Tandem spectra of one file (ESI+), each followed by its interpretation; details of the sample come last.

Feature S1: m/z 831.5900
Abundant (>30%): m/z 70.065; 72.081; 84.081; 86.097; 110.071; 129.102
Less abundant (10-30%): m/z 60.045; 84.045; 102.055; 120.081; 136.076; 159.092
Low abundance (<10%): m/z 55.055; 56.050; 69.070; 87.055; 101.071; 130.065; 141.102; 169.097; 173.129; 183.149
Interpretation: By mass alone: 169.097 C8H13N2O2+, 159.092 C10H11N2+, 141.102 C7H13N2O+, 136.076 C8H10NO+, 130.065 C9H8N+, 129.102 C6H13N2O+, 120.081 C8H10N+, 110.071 C5H8N3+, 102.055 C4H8NO2+, 101.071 C4H9N2O+, 87.055 C3H7N2O+, 86.097 C5H12N+, 84.081 C5H10N+, 84.045 C4H6NO+, 72.081 C4H10N+, 70.065 C4H8N+, 69.070 C5H9+, 60.045 C2H6NO+, 56.050 C3H6N+. Commonly read as 136.076 (tyrosine immonium), 120.081 (phenylalanine immonium), 110.071 (histidine immonium), though other structures fit. RT = 272 s

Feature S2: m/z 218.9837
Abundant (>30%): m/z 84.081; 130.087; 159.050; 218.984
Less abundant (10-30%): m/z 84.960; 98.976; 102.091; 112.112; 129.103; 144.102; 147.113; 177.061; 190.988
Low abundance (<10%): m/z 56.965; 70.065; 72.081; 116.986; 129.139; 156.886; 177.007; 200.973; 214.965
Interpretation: Ion formula probably C7H4N2NaO3S+. This scan alone may not settle the call. Some main peaks are unassigned, so the spectrum may be mixed. RT = 14 s

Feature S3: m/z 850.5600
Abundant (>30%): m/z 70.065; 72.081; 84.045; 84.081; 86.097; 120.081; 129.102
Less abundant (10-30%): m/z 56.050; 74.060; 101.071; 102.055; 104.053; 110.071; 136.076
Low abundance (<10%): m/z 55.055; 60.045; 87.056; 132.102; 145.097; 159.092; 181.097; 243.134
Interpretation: By mass alone: 159.092 C10H11N2+, 145.097 C6H13N2O2+, 136.076 C8H10NO+, 129.102 C6H13N2O+, 120.081 C8H10N+, 110.071 C5H8N3+, 102.055 C4H8NO2+, 101.071 C4H9N2O+, 87.056 C3H7N2O+, 86.097 C5H12N+, 84.081 C5H10N+, 84.045 C4H6NO+, 74.060 C3H8NO+, 72.081 C4H10N+, 70.065 C4H8N+, 56.050 C3H6N+. Commonly read as 120.081 (phenylalanine immonium), 110.071 (histidine immonium), 86.097 (leucine or isoleucine immonium), though other structures fit. RT = 254 s

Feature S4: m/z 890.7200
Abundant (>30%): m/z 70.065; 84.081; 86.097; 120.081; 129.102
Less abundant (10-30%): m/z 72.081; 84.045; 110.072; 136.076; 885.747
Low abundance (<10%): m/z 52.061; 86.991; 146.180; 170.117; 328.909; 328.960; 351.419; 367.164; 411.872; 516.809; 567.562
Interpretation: By mass alone: 136.076 C8H10NO+, 129.102 C6H13N2O+, 120.081 C8H10N+, 110.072 C5H8N3+, 86.097 C5H12N+, 84.081 C5H10N+, 84.045 C4H6NO+, 72.081 C4H10N+, 70.065 C4H8N+. Commonly read as 136.076 (tyrosine immonium), 120.081 (phenylalanine immonium), 86.097 (leucine or isoleucine immonium), though other structures fit. RT = 242 s

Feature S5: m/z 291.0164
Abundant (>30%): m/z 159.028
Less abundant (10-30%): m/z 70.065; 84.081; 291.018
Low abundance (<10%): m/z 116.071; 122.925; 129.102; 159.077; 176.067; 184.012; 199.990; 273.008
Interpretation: By mass alone: 84.081 C5H10N+, 70.065 C4H8N+. Commonly read as 70.065 (proline immonium), though other structures fit. RT = 14 s

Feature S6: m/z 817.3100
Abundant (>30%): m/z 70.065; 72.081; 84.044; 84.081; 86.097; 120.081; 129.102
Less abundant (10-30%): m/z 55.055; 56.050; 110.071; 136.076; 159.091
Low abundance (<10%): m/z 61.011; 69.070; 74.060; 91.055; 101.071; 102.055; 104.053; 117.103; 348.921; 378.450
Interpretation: By mass alone: 159.091 C10H11N2+, 136.076 C8H10NO+, 129.102 C6H13N2O+, 120.081 C8H10N+, 110.071 C5H8N3+, 102.055 C4H8NO2+, 101.071 C4H9N2O+, 91.055 C7H7+, 86.097 C5H12N+, 84.081 C5H10N+, 84.044 C4H6NO+, 74.060 C3H8NO+, 72.081 C4H10N+, 70.065 C4H8N+, 56.050 C3H6N+, 55.055 C4H7+. Commonly read as 159.091 (tryptophan immonium), 136.076 (tyrosine immonium), 120.081 (phenylalanine immonium), though other structures fit. RT = 315 s

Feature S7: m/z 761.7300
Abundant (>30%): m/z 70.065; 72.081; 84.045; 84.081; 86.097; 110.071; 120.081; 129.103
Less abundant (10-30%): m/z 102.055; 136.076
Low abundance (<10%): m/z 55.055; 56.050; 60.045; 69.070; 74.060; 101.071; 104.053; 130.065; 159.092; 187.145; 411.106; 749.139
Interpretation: By mass alone: 136.076 C8H10NO+, 129.103 C6H13N2O+, 120.081 C8H10N+, 110.071 C5H8N3+, 102.055 C4H8NO2+, 86.097 C5H12N+, 84.081 C5H10N+, 84.045 C4H6NO+, 74.060 C3H8NO+, 72.081 C4H10N+, 70.065 C4H8N+, 60.045 C2H6NO+, 55.055 C4H7+. Commonly read as 136.076 (tyrosine immonium), 120.081 (phenylalanine immonium), 110.071 (histidine immonium), though other structures fit. RT = 305 s

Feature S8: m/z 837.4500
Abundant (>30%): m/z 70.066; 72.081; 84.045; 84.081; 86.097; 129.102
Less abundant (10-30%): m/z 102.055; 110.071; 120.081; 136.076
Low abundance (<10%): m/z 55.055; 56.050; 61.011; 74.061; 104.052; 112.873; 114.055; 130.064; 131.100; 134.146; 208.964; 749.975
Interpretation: By mass alone: 136.076 C8H10NO+, 129.102 C6H13N2O+, 120.081 C8H10N+, 114.055 C5H8NO2+, 110.071 C5H8N3+, 102.055 C4H8NO2+, 86.097 C5H12N+, 84.081 C5H10N+, 84.045 C4H6NO+, 74.061 C3H8NO+, 72.081 C4H10N+, 70.066 C4H8N+, 56.050 C3H6N+, 55.055 C4H7+. Commonly read as 136.076 (tyrosine immonium), 120.081 (phenylalanine immonium), 110.071 (histidine immonium), though other structures fit. RT = 250 s

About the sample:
Species: Mus musculus
Acquired on: Q Exactive
Run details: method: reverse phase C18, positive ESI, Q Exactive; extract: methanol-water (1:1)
Study: ABX 3D Mouse Plates 1-16
